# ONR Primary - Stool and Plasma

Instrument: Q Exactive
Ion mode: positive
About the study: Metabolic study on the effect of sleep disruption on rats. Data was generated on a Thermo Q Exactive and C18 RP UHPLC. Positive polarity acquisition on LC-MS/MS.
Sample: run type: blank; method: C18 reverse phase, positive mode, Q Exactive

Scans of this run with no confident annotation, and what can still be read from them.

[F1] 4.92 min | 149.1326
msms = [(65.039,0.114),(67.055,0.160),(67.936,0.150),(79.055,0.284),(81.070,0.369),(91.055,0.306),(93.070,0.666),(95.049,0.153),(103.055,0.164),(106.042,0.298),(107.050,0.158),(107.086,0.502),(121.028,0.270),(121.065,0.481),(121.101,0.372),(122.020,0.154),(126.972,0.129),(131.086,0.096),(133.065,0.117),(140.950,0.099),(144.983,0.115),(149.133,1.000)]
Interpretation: C11H17+; most likely C11H18O as [M+H-H2O]+. No structure assigned. This scan alone may not settle the call. Estimated probability 0.73.
Peaks: m/z 65.039 C5H5+ (C6H12 lost); m/z 67.055 C5H7+ (C6H10 lost); m/z 79.055 C6H7+ (C5H10 lost); m/z 81.070 C6H9+ (C5H8 lost); m/z 91.055 C7H7+ (C4H10 lost); m/z 93.070 C7H9+ (C4H8 lost); m/z 107.086 C8H11+ (C3H6 lost); m/z 121.101 C9H13+ (C2H4 lost); m/z 149.133 C11H17+ (precursor)
Candidates for C11H18O [M+H-H2O]+, with the chance of each: 2,4-Undecadienal, CCCCCCC=CC=CC=O: 0.11; Nopol, CC1(C)C2CC=C(CCO)C1C2: 0.04; not listed: 0.85

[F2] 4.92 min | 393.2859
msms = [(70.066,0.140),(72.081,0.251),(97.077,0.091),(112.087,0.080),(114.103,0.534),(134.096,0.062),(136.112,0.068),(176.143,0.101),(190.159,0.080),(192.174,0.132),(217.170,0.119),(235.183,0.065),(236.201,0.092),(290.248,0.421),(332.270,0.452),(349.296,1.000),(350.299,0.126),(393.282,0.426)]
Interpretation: Neutral losses: CO2 to 349.296. Formula candidates: C21H37N4O3+ 0.72. Top candidate: [M+H]+ of C21H36N4O3. Assuming C21H37N4O3+: fragment formulas: 349.296 C20H37N4O+, 332.270 C20H34N3O+, 290.248 C19H32NO+, 236.201 C15H26NO+, 217.170 C14H21N2+, 192.174 C13H22N+, 190.159 C13H20N+, 176.143 C12H18N+, 136.112 C9H14N+, 134.096 C9H12N+, 114.103 C5H12N3+, 112.087 C5H10N3+, 97.077 C5H9N2+, 72.081 C4H10N+, 70.066 C4H8N+.

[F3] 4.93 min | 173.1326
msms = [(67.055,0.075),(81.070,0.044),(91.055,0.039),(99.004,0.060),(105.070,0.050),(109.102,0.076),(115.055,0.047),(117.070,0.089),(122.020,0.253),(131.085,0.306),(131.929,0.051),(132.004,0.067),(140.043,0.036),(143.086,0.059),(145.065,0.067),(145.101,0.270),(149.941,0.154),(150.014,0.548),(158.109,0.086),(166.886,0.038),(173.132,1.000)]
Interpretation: The ion is C13H17+.

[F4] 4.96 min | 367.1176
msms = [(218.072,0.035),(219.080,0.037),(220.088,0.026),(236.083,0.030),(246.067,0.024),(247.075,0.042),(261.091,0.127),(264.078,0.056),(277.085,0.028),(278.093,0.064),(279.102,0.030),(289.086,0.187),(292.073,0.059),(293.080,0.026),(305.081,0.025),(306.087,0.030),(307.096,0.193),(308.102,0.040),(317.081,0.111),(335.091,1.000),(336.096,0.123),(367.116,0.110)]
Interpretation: C21H19O6+; most likely C21H18O6 as [M+H]+. No structure assigned. Estimated probability 0.79.
Peaks: m/z 261.091 C18H13O2+ (C3H6O4 lost); m/z 289.086 C19H13O3+ (C2H6O3 lost); m/z 307.096 C19H15O4+ (C2H4O2 lost); m/z 317.081 C20H13O4+ (CH6O2 lost); m/z 335.091 C20H15O5+ (CH4O lost); m/z 367.116 C21H19O6+ (precursor)

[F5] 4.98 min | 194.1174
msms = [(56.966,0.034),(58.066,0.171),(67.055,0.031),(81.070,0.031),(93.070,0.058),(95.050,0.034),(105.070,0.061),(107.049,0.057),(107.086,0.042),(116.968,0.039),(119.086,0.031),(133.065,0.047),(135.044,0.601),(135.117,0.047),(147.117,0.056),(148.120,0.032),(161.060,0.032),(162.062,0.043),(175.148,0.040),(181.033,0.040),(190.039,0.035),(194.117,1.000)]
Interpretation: C11H16NO2+; most likely C11H15NO2 as [M+H]+. No structure assigned. Estimated probability 0.84.
Peaks: m/z 58.066 C3H8N+ (C8H8O2 lost); m/z 67.055 C5H7+ (C6H9NO2 lost); m/z 81.070 C6H9+ (C5H7NO2 lost); m/z 93.070 C7H9+ (C4H7NO2 lost); m/z 95.050 C6H7O+ (C5H9NO lost); m/z 105.070 C8H9+ (C3H7NO2 lost); m/z 107.049 C7H7O+ (C4H9NO lost); m/z 107.086 C8H11+ (C3H5NO2 lost); m/z 119.086 C9H11+ (C2H5NO2 lost); m/z 133.065 C9H9O+ (C2H7NO lost); m/z 135.044 C8H7O2+ (C3H9N lost); m/z 135.117 C10H15+ (CHNO2 lost); m/z 194.117 C11H16NO2+ (precursor)

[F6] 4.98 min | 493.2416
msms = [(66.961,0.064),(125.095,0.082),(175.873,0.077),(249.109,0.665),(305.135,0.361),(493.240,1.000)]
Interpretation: Best ion formula, uncertain: C24H38NaO9+. This scan alone may not settle the call.

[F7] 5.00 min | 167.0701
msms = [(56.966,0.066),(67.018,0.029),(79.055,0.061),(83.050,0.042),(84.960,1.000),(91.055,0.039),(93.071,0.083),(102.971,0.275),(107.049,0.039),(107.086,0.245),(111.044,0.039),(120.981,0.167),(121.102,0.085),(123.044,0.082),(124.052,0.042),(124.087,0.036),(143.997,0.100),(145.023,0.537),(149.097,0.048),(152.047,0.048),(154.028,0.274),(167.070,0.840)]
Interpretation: Best ion formula, uncertain: C9H11O3+. This scan alone may not settle the call. Much of the strong signal is not assigned to this ion.

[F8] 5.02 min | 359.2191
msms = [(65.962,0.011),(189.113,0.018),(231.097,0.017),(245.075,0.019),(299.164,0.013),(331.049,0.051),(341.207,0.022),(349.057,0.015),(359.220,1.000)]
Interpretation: The ion is C20H32NaO4+. This scan alone may not settle the call.

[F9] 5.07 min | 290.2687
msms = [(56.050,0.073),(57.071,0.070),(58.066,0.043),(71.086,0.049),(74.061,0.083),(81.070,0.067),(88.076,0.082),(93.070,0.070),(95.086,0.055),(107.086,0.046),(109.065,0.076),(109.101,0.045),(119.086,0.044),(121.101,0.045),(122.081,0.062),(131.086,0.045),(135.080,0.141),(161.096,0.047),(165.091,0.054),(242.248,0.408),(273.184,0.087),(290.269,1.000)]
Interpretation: Best ion formula, uncertain: C16H36NO3+. Estimated probability 0.84.
Peaks: m/z 56.050 C3H6N+; m/z 57.071 C4H9+; m/z 58.066 C3H8N+; m/z 71.086 C5H11+; m/z 74.061 C3H8NO+; m/z 81.070 C6H9+; m/z 88.076 C4H10NO+; m/z 93.070 C7H9+ (C9H27NO3 lost); m/z 95.086 C7H11+ (C9H25NO3 lost); m/z 107.086 C8H11+ (C8H25NO3 lost); m/z 109.065 C7H9O+ (C9H27NO2 lost); m/z 109.101 C8H13+ (C8H23NO3 lost); m/z 119.086 C9H11+ (C7H25NO3 lost); m/z 121.101 C9H13+ (C7H23NO3 lost); m/z 122.081 C4H12NO3+ (C12H24 lost); m/z 242.248 C15H32NO+ (CH4O2 lost); m/z 290.269 C16H36NO3+ (precursor)

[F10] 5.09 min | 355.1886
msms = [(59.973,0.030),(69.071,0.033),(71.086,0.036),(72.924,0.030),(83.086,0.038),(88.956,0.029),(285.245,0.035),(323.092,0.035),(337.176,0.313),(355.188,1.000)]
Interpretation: Best ion formula, uncertain: C20H28NaO4+.

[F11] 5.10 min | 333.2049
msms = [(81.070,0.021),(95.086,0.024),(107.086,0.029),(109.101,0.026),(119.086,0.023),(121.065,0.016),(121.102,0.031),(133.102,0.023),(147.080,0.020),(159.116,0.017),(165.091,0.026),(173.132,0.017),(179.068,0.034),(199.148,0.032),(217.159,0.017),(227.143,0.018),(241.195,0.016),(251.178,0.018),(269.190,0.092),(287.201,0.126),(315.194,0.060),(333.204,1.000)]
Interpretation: Neutral losses: H2O to 315.194, CH2O2 to 287.201, CH2O2 + H2O to 269.190. By mass alone: 147.080 C10H11O+, 133.102 C10H13+, 121.102 C9H13+, 121.065 C8H9O+, 119.086 C9H11+, 109.101 C8H13+, 107.086 C8H11+, 95.086 C7H11+, 81.070 C6H9+.

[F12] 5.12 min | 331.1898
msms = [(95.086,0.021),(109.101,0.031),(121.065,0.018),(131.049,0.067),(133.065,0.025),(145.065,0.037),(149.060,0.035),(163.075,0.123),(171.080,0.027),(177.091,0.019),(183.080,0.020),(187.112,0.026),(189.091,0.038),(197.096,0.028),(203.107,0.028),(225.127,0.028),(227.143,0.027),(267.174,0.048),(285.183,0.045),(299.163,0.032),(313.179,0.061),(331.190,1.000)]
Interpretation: [M+H]+ of C20H26O4; a weak lead is 15-Hydroxy-7-oxodehydroabietic acid, CC(C)(O)c1ccc2c(c1)C(=O)CC1C(C)(C(=O)O)CCCC21C or something close to it. Estimated probability 0.52.
Peaks: m/z 95.086 C7H11+; m/z 109.101 C8H13+; m/z 121.065 C8H9O+; m/z 131.049 C9H7O+; m/z 133.065 C9H9O+ (C11H18O3 lost); m/z 145.065 C10H9O+ (C10H18O3 lost); m/z 149.060 C9H9O2+ (C11H18O2 lost); m/z 163.075 C10H11O2+ (C10H16O2 lost); m/z 171.080 C12H11O+ (C8H16O3 lost); m/z 177.091 C11H13O2+ (C9H14O2 lost); m/z 183.080 C13H11O+ (C7H16O3 lost); m/z 187.112 C13H15O+ (C7H12O3 lost); m/z 189.091 C12H13O2+ (C8H14O2 lost); m/z 197.096 C14H13O+ (C6H14O3 lost); m/z 203.107 C13H15O2+ (C7H12O2 lost); m/z 225.127 C16H17O+ (C4H10O3 lost); m/z 227.143 C16H19O+ (C4H8O3 lost); m/z 267.174 C19H23O+ (CH2O2 + H2O lost); m/z 331.190 C20H27O4+ (precursor)
Candidates for C20H26O4 [M+H]+, with the chance of each: 15-Hydroxy-7-oxodehydroabietic acid, CC(C)(O)c1ccc2c(c1)C(=O)CC1C(C)(C(=O)O)CCCC21C: 0.07; CC1(C(=O)O)CCCC2(C)C1CCC1(C)c3cocc3C(=O)CC12: 0.07; not listed: 0.86

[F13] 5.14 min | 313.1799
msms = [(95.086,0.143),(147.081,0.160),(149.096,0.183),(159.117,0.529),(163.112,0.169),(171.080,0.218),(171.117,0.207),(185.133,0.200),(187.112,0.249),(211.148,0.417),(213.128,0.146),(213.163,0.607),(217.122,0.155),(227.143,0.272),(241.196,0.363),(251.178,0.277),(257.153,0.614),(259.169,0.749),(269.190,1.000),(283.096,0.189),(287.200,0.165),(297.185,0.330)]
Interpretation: Best ion formula, uncertain: C20H25O3+. Estimated probability 0.83.
Peaks: m/z 95.086 C7H11+; m/z 147.081 C10H11O+ (C10H14O2 lost); m/z 149.096 C10H13O+ (C10H12O2 lost); m/z 159.117 C12H15+ (C8H10O3 lost); m/z 163.112 C11H15O+ (C9H10O2 lost); m/z 171.080 C12H11O+ (C8H14O2 lost); m/z 171.117 C13H15+ (C7H10O3 lost); m/z 185.133 C14H17+ (C6H8O3 lost); m/z 187.112 C13H15O+ (C7H10O2 lost); m/z 211.148 C16H19+ (C4H6O3 lost); m/z 213.128 C15H17O+ (C5H8O2 lost); m/z 217.122 C14H17O2+ (C6H8O lost); m/z 227.143 C16H19O+ (C4H6O2 lost); m/z 241.196 C18H25+ (C2O3 lost); m/z 257.153 C17H21O2+ (C3H4O lost); m/z 259.169 C17H23O2+ (C3H2O lost); m/z 269.190 C19H25O+ (CO2 lost)

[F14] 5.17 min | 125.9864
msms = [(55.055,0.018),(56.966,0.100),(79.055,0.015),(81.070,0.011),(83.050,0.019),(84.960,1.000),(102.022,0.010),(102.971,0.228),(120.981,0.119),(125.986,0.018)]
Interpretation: Reads as calcium adduct ion (CaC3H4NO2+). Estimated probability 0.65.

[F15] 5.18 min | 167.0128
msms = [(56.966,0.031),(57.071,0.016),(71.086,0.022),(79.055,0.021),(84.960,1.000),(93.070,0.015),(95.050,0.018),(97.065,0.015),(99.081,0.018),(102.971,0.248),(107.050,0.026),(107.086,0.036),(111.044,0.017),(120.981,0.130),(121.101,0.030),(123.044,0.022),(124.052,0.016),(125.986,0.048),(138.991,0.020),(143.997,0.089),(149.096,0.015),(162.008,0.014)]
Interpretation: Reads as inorganic or metal-containing ion. Estimated probability 0.80.

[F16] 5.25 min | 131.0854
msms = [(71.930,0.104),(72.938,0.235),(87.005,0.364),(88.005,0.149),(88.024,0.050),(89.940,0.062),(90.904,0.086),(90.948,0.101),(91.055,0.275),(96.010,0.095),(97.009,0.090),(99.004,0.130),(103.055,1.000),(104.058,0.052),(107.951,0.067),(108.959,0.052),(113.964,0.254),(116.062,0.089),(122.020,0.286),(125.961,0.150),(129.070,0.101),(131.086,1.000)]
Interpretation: Best ion formula, uncertain: C10H11+.

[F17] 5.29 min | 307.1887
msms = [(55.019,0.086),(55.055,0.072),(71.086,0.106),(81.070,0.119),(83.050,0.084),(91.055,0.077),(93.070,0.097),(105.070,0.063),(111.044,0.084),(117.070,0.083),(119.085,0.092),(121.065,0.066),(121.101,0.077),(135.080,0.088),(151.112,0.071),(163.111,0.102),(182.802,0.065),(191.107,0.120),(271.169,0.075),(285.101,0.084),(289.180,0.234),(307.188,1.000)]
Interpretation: Neutral losses: H2O to 289.180, 2 H2O to 271.169. By mass alone: 151.112 C10H15O+, 135.080 C9H11O+, 121.065 C8H9O+, 119.085 C9H11+, 111.044 C6H7O2+, 105.070 C8H9+, 93.070 C7H9+, 91.055 C7H7+, 83.050 C5H7O+, 81.070 C6H9+, 71.086 C5H11+. Possible markers: 91.055 (benzyl or tropylium).

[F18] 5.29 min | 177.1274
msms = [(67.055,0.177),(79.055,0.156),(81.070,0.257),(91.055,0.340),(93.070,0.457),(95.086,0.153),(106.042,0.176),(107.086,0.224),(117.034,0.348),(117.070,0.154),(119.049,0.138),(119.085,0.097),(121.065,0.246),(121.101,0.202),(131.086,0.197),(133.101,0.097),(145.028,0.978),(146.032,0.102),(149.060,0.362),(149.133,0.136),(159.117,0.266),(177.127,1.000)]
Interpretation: The ion is C12H17O+. Estimated probability 1.00.
Peaks: m/z 67.055 C5H7+ (C7H10O lost); m/z 79.055 C6H7+ (C6H10O lost); m/z 81.070 C6H9+ (C6H8O lost); m/z 91.055 C7H7+ (C5H10O lost); m/z 93.070 C7H9+ (C5H8O lost); m/z 95.086 C7H11+ (C5H6O lost); m/z 106.042 C7H6O+•; m/z 107.086 C8H11+ (C4H6O lost); m/z 117.070 C9H9+ (C3H8O lost); m/z 119.049 C8H7O+ (C4H10 lost); m/z 119.085 C9H11+ (C3H6O lost); m/z 121.065 C8H9O+ (C4H8 lost); m/z 121.101 C9H13+ (C3H4O lost); m/z 131.086 C10H11+ (C2H6O lost); m/z 133.101 C10H13+ (C2H4O lost); m/z 149.133 C11H17+ (CO lost); m/z 159.117 C12H15+ (H2O lost); m/z 177.127 C12H17O+ (precursor)

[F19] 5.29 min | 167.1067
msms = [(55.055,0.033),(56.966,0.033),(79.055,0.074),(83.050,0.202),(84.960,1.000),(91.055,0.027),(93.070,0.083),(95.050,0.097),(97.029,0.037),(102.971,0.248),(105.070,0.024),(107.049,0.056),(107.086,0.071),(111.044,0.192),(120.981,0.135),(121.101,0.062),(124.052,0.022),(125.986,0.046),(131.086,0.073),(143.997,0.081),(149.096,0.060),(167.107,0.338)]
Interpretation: The ion is C10H15O2+. Much of the strong signal is not assigned to this ion.

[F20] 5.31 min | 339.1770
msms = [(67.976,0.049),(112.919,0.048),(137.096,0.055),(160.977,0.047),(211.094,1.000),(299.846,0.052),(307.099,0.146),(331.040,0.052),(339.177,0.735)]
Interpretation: Best ion formula, uncertain: C16H28NaO6+. This scan alone may not settle the call. Estimated probability 0.78.
Peaks: m/z 137.096 C9H13O+; m/z 211.094 C9H16NaO4+ (C7H12O2 lost); m/z 339.177 C16H28NaO6+ (precursor)

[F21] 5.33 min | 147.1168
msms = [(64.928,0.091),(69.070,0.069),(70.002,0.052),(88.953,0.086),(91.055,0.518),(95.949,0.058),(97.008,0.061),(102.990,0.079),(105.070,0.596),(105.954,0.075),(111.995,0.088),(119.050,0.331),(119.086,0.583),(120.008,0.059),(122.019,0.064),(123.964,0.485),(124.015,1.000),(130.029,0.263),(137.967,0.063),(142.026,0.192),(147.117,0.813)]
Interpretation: Best ion formula, uncertain: C11H15+.

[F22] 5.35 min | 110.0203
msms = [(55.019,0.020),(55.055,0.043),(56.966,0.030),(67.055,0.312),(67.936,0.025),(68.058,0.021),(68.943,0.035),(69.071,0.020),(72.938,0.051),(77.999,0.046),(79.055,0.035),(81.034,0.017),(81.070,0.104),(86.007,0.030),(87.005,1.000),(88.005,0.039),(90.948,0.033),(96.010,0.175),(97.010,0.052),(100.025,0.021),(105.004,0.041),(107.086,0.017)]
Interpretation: Reads as magnesium adduct ion (MgC2H4N3O+). This scan alone may not settle the call. Estimated probability 0.89.
